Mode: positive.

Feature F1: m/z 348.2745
+++, >30% | 348.2757 [C18H38NO5+ precursor]
++, 5-30% | 330.2633, 294.2430 [C18H32NO2+], 312.2531 [C18H34NO3+], 276.2325 [C18H30NO+], 81.0707 [C6H9+], 277.2172 [C18H29O2+], 95.0864 [C7H11+]
+, <5% | 121.1016, 264.2318 [C17H30NO+]
Result: C18H38NO5+; most likely C18H37NO5 as [M+H]+. No structure assigned. RT = 4.3 min

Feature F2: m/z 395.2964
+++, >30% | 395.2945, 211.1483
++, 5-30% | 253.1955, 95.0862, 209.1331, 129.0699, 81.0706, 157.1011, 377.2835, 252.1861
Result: By mass alone: 157.1011 C12H13+, 129.0699 C10H9+, 95.0862 C7H11+. RT = 4.5 min

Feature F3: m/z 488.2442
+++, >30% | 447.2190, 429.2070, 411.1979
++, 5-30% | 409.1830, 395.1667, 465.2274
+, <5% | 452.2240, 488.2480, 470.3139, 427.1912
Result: No confident match or formula. RT = 5.3 min

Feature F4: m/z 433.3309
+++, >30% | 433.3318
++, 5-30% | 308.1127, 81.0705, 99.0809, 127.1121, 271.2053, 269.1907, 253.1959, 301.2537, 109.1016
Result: By mass alone: 127.1121 C8H15O+, 109.1016 C8H13+, 99.0809 C6H11O+, 81.0705 C6H9+. RT = 4.0 min

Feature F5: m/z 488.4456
+++, >30% | 81.0706 [C6H9+], 109.1017 [C8H13+], 121.1016, 147.1170 [C11H15+], 95.0861 [C7H11+], 135.1169 [C10H15+], 107.0858 [C8H11+], 119.0859 [C9H11+], 105.0704 [C8H9+], 133.1017 [C10H13+]
Result: C32H58NO2+; most likely C32H54O2 as [M+NH4]+. No structure assigned. RT = 8.3 min

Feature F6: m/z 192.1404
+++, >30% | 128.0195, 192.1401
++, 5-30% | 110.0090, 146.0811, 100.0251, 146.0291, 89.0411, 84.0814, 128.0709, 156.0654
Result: By mass alone: 84.0814 C5H10N+. RT = 0.3 min

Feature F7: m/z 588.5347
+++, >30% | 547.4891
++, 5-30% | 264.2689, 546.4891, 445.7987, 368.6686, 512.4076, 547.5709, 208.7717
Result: Best ion formula, uncertain: C38H70NO3+. Some main peaks are unassigned, so the spectrum may be mixed. RT = 9.2 min

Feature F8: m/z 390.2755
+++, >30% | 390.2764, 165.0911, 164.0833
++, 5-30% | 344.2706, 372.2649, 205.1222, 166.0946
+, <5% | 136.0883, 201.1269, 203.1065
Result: Ranked ion formulas (unconfirmed): C22H36N3O3+ (88% of fragment height). The first would be C22H35N3O3 as [M+H]+. Assuming C22H36N3O3+: fragment formulas: 372.2649 C22H34N3O2+, 344.2706 C21H34N3O+, 205.1222 C13H17O2+, 201.1269 C14H17O+, 165.0911 C10H13O2+. Mass differences fit H2O to 372.2649, CH2O2 to 344.2706. RT = 6.8 min

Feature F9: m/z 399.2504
+++, >30% | 199.0730 [C6H16O5P+], 299.1616 [C12H28O6P+ (piece *OP(=O)(OCCOCCCC)OCCOCCCC)]
++, 5-30% | 83.0860 [C6H11+], 101.0963 [C6H13O+ (piece *CCOCCCC)], 95.0863 [C7H11+], 98.9850 [H4O4P+], 159.1170 [C12H15+], 109.1018 [C8H13+], 143.0110 [C2H8O5P+], 121.1018
Result: Likely Tri(butoxyethyl)phosphate, CCCCOCCOP(=O)(OCCOCCCC)OCCOCCCC (C18H39O7P, [M+H]+). Class: Organic phosphoric acids and derivatives. RT = 6.3 min.
Ranked candidates for C18H39O7P [M+H]+: 0.84 Tri(butoxyethyl)phosphate, CCCCOCCOP(=O)(OCCOCCCC)OCCOCCCC | 0.16 other

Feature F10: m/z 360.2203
+++, >30% | 247.1695 [C16H23O2+], 343.1945 [C18H31O4S+], 229.1588 [C16H21O+], 95.0861 [C7H11+], 360.2193 [C18H34NO4S+ precursor]
++, 5-30% | 81.0706 [C6H9+], 211.1488 [C16H19+], 279.1421 [C16H23O2S+], 325.1823, 237.1848 [C15H25O2+]
Result: Best ion formula, uncertain: C18H34NO4S+. RT = 4.4 min

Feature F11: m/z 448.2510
+++, >30% | 85.0290 [C4H5O2+], 448.2521 [C25H38NO4S+ precursor], 81.0705 [C6H9+], 93.0704 [C7H9+], 95.0860 [C7H11+], 91.0548 [C7H7+], 152.0170 [C7H6NOS+], 79.0551 [C6H7+], 105.0703 [C8H9+], 119.0859 [C9H11+]
Result: Best ion formula, uncertain: C25H38NO4S+. RT = 5.6 min

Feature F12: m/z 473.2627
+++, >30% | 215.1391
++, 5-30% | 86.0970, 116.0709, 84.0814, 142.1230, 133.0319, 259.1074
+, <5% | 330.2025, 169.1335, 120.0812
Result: By mass alone: 142.1230 C8H16NO+, 116.0709 C5H10NO2+, 86.0970 C5H12N+. RT = 0.4 min

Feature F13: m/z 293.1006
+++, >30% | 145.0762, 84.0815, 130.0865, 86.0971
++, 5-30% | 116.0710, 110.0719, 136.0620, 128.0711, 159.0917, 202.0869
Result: By mass alone: 159.0917 C10H11N2+, 145.0762 C9H9N2+, 136.0620 C5H6N5+, 130.0865 C6H12NO2+, 128.0711 C6H10NO2+, 116.0710 C5H10NO2+, 110.0719 C5H8N3+, 86.0971 C5H12N+. RT = 0.3 min

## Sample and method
Organism: Mus musculus
MS platform: Q Exactive
Material: feces
Diet phase: returned to normal diet
Treatment: iron-deficient diet
Health: healthy
Extract: methanol-water (4:1)
Time: day 96
Method: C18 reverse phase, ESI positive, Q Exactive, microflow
Dataset: 09182020 Mouse diet study microflow
